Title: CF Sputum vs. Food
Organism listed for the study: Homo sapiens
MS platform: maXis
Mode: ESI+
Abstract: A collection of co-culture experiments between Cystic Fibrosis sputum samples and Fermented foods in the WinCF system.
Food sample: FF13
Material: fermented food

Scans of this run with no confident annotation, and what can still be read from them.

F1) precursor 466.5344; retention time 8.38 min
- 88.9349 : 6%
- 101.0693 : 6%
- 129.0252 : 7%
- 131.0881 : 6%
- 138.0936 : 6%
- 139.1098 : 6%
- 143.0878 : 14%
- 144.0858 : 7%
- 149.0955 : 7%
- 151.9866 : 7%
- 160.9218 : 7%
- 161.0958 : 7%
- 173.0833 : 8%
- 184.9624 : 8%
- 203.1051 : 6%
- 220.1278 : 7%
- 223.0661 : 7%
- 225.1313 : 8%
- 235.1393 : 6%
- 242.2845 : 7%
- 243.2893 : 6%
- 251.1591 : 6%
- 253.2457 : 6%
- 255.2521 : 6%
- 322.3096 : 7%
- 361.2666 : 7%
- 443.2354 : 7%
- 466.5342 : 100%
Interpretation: Tentative composition C32H68N+.

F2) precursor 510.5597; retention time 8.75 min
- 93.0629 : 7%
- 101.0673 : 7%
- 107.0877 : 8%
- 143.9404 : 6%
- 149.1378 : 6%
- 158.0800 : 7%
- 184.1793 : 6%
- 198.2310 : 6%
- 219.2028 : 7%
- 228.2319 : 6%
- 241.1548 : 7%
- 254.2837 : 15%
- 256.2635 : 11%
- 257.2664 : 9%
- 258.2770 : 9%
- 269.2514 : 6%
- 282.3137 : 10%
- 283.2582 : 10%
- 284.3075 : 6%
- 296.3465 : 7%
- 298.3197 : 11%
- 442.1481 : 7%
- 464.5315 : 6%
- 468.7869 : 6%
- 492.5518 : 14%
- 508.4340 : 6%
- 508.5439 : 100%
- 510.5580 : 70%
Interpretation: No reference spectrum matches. Candidate ion formulas, none certain: C34H72NO+ (32% of fragment height). If right, neutral C34H71NO, [M+H]+. Assuming C34H72NO+: assigned ions: 492.5518 C34H70N+, 256.2635 C16H34NO+, 254.2837 C17H36N+, 228.2319 C14H30NO+.

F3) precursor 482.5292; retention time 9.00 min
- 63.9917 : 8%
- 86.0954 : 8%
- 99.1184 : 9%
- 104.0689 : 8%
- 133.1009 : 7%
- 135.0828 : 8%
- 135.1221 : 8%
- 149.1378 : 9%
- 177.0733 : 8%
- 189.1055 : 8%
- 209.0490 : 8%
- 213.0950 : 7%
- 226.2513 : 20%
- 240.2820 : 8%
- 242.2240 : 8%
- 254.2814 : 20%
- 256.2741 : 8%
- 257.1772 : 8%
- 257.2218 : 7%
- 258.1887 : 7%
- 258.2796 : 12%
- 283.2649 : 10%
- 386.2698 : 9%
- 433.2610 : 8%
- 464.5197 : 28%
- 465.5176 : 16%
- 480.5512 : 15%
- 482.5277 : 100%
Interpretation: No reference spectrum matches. Formula: undetermined. Losses from the precursor: H2O to 464.5197. By mass alone: 133.1009 C10H13+.

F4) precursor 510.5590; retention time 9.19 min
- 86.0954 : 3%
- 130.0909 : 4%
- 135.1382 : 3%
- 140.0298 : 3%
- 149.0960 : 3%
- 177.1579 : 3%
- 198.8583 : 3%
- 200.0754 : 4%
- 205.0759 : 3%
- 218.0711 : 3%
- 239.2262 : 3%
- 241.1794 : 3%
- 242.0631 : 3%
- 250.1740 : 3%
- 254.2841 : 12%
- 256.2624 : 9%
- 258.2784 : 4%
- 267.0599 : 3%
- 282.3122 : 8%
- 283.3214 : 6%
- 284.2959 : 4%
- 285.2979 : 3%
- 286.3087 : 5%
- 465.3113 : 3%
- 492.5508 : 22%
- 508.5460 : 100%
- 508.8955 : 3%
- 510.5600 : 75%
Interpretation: Tentative composition C34H72NO+. A better scan would help confirm this.

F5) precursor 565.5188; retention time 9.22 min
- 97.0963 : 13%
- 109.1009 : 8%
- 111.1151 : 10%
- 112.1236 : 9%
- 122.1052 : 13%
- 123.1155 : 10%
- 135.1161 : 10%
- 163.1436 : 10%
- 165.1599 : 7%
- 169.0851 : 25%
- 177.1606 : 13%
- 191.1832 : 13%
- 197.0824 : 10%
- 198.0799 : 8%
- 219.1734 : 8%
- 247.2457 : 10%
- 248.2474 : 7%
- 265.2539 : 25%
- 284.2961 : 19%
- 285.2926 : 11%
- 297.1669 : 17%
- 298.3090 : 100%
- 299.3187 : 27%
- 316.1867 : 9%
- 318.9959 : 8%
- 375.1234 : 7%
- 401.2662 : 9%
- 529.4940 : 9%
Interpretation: Tentative composition C36H69O4+. Much of the strong signal is not assigned to this ion.

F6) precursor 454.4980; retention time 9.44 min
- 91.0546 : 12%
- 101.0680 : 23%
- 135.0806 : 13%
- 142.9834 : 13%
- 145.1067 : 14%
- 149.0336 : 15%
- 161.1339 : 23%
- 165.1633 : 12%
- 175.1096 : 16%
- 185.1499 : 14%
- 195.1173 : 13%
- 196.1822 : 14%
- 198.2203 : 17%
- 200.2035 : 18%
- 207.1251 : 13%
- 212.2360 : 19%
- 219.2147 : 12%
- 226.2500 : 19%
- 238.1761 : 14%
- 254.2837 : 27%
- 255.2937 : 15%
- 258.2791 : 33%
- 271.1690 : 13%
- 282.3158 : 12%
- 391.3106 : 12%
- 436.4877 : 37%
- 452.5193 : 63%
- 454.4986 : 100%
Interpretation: Tentative composition C30H64NO+. Much of the strong signal is not assigned to this ion.

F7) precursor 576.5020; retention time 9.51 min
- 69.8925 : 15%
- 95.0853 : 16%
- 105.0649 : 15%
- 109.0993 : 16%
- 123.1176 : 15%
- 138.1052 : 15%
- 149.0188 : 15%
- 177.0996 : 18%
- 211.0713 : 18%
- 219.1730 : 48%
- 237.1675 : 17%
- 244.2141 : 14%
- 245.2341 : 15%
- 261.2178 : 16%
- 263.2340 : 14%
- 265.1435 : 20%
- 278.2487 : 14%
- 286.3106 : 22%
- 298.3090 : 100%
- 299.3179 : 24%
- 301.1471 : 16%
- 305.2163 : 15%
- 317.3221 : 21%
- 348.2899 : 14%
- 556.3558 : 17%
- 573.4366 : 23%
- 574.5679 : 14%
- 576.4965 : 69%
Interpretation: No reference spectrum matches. Formula: undetermined. By mass alone: 123.1176 C9H15+, 95.0853 C7H11+.

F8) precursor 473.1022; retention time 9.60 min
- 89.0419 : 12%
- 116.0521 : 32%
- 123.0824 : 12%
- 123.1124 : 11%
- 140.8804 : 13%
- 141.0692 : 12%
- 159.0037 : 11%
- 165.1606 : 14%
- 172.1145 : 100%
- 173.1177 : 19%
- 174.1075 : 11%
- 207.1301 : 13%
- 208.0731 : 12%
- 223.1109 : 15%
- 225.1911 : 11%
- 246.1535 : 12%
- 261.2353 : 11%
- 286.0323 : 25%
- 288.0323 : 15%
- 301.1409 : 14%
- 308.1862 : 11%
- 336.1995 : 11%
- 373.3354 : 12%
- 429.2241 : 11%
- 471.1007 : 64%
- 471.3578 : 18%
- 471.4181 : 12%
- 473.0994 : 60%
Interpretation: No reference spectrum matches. Formula: undetermined.

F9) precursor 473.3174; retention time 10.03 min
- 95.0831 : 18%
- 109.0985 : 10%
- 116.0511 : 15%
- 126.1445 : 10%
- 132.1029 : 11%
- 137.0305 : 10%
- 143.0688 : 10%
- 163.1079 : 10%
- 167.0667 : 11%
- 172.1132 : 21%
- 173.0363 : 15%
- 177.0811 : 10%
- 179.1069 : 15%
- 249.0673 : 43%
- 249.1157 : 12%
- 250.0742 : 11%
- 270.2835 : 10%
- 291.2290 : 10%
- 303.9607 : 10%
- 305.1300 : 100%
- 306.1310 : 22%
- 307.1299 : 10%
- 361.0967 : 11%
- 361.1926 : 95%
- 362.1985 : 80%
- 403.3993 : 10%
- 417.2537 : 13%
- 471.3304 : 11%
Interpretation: Composition C29H46O3P+; not identified further. A better scan would help confirm this.

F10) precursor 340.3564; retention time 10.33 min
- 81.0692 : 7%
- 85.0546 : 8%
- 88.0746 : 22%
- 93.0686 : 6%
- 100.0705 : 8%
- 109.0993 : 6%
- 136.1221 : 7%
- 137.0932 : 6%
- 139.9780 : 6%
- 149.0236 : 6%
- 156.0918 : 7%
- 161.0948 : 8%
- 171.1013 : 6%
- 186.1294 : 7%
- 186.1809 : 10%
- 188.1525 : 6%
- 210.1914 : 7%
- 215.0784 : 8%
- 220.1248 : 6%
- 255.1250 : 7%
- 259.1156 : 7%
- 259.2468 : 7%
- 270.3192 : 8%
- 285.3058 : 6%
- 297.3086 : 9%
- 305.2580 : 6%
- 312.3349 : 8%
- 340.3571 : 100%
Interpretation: Tentative composition C22H46NO+. This spectrum alone may not be enough to confirm it.

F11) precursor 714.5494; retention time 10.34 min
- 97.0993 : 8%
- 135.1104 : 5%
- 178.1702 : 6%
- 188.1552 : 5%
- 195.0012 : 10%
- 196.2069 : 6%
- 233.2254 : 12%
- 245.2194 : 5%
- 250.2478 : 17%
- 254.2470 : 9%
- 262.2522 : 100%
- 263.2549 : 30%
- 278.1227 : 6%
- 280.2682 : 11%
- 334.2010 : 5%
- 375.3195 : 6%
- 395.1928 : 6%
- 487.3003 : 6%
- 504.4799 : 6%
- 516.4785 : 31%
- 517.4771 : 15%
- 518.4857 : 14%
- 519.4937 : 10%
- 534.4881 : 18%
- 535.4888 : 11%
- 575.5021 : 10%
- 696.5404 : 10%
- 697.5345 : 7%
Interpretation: Ion C40H76NO9+, likely [M+H]+ of C40H75NO9; structure open. Class: Sphingolipids. (p = 0.92).
Fragment ions: m/z 196.2069 C13H26N+ | m/z 254.2470 C16H32NO+ | m/z 262.2522 C18H32N+ | m/z 278.1227 C11H20NO7+ | m/z 334.2010 C19H28NO4+ | m/z 504.4799 C33H62NO2+ | m/z 516.4785 C34H62NO2+ (loss of C6H14O7) | m/z 517.4771 C38H61+ (loss of C2H15NO9) | m/z 518.4857 C38H62+• | m/z 519.4937 C38H63+ (loss of C2H13NO9) | m/z 534.4881 C34H64NO3+ (loss of C6H12O6) | m/z 535.4888 C38H63O+ (loss of C2H13NO8) | m/z 575.5021 C37H67O4+ (loss of C3H9NO5) | m/z 696.5404 C40H74NO8+ (loss of H2O)

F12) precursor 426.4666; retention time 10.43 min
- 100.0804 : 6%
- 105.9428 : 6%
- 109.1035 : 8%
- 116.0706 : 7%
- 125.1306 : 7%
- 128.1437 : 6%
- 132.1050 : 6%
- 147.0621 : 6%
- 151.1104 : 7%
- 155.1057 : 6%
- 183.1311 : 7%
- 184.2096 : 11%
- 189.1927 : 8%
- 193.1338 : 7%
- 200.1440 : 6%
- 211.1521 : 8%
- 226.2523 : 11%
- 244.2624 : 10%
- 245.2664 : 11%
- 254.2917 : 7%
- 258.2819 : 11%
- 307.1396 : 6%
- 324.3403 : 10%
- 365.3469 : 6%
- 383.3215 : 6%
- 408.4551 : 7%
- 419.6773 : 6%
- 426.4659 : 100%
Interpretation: Tentative composition C28H60NO+.

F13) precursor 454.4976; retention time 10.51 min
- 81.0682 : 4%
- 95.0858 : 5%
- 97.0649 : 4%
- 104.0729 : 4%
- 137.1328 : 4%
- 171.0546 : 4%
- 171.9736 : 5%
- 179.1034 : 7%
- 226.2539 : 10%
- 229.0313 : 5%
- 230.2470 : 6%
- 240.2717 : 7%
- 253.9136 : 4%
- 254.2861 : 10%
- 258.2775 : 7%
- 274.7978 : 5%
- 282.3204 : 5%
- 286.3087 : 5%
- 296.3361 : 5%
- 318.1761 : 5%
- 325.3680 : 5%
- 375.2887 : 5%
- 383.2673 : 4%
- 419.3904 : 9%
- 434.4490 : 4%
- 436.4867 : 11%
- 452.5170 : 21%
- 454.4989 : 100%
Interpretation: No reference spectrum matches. Formula: undetermined. Losses from the precursor: H2O to 436.4867. By mass alone: 137.1328 C10H17+, 97.0649 C6H9O+, 95.0858 C7H11+.

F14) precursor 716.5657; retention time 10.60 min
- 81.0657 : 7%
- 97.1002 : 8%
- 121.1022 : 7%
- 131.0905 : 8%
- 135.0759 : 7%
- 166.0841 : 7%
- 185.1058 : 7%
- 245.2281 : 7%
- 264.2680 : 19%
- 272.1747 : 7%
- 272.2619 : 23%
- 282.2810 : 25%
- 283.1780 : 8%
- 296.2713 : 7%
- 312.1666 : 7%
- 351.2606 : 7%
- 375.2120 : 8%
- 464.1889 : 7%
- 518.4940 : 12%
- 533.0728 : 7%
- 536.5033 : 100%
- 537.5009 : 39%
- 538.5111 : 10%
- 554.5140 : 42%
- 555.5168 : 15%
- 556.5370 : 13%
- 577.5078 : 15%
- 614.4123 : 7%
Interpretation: Ion C40H78NO9+, likely [M+H]+ of C40H77NO9; structure open. Class: Sphingolipids. (p = 0.79).
Fragment ions: m/z 121.1022 C9H13+ | m/z 264.2680 C18H34N+ | m/z 282.2810 C18H36NO+ | m/z 312.1666 C12H26NO8+ | m/z 518.4940 C34H64NO2+ (loss of C6H14O7) | m/z 536.5033 C34H66NO3+ (loss of C6H12O6) | m/z 538.5111 C38H66O+• | m/z 554.5140 C34H68NO4+ (loss of C6H10O5) | m/z 577.5078 C36H67NO4+•

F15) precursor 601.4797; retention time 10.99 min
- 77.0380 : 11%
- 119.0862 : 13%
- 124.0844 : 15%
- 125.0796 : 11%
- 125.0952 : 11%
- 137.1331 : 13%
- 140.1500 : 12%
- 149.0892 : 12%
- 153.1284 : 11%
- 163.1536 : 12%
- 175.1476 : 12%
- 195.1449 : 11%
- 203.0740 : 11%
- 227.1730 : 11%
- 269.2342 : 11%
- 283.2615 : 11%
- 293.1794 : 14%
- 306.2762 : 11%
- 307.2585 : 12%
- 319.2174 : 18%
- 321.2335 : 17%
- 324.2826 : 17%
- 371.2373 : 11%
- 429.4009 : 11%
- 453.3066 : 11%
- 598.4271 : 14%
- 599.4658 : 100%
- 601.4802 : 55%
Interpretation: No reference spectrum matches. Formula: undetermined. By mass alone: 153.1284 C10H17O+, 137.1331 C10H17+, 119.0862 C9H11+, 77.0380 C6H5+.

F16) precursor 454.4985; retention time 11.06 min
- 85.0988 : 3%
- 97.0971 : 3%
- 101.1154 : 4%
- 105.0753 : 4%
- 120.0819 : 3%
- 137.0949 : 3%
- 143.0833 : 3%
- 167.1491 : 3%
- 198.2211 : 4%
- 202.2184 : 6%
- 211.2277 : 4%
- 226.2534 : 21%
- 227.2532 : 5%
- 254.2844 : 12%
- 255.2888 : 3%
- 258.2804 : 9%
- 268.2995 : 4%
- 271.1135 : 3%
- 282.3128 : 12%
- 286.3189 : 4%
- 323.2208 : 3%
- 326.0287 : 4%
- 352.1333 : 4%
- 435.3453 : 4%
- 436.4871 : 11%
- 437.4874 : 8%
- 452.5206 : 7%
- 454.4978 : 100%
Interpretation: Tentative composition C30H64NO+.

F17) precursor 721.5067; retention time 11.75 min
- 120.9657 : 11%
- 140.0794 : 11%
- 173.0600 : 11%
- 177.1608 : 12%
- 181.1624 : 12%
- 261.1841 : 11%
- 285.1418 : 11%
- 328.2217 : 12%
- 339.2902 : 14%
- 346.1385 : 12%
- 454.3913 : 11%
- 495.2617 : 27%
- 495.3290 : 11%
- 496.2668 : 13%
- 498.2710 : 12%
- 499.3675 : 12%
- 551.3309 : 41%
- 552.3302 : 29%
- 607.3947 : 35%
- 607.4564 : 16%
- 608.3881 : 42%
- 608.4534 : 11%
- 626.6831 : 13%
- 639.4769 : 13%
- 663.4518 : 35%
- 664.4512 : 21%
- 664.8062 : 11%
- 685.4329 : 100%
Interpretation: Tentative composition C44H70N2O4P+. Another ion of the same compound would help confirm this.

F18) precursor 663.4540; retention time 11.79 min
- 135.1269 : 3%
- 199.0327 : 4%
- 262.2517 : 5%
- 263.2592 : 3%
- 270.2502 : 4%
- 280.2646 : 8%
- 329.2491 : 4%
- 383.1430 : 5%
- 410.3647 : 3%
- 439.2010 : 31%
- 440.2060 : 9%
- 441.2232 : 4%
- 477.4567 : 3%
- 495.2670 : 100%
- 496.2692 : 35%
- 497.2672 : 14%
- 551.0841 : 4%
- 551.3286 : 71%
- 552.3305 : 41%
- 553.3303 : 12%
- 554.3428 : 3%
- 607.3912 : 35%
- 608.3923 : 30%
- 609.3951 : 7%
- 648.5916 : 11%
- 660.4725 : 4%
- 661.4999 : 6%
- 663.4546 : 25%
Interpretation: Likely Tris(2,4-di-tert-butylphenyl)phosphate, CC(C)(C)c1ccc(OP(=O)(Oc2ccc(C(C)(C)C)cc2C(C)(C)C)Oc2ccc(C(C)(C)C)cc2C(C)(C)C)c(C(C)(C)C)c1 (C42H63O4P, [M+H]+). Class: Organic phosphoric acids and derivatives. (p = 0.81).
Possible structures for C42H63O4P [M+H]+ (probability): 0.81 Tris(2,4-di-tert-butylphenyl)phosphate, CC(C)(C)c1ccc(OP(=O)(Oc2ccc(C(C)(C)C)cc2C(C)(C)C)Oc2ccc(C(C)(C)C)cc2C(C)(C)C)c(C(C)(C)C)c1 | 0.19 none of these
Fragment ions: m/z 383.1430 C22H24O4P+ | m/z 495.2670 C30H40O4P+ (loss of C12H24) | m/z 551.3286 C34H48O4P+ (loss of C8H16) | m/z 607.3912 C38H56O4P+ (loss of C4H8) | m/z 663.4546 C42H64O4P+ precursor

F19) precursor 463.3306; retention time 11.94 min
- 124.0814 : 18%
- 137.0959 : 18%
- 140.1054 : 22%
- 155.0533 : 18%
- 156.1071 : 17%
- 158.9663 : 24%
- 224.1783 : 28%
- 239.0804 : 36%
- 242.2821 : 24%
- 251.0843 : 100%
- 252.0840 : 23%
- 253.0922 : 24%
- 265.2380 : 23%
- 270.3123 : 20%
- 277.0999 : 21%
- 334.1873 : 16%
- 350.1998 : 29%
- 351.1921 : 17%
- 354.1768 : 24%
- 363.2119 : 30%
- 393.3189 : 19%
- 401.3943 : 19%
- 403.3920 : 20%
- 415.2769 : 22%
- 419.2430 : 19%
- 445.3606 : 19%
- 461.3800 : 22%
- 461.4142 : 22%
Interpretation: Tentative composition C30H43N2O2+. A better scan would help confirm this. Much of the strong signal is not assigned to this ion.
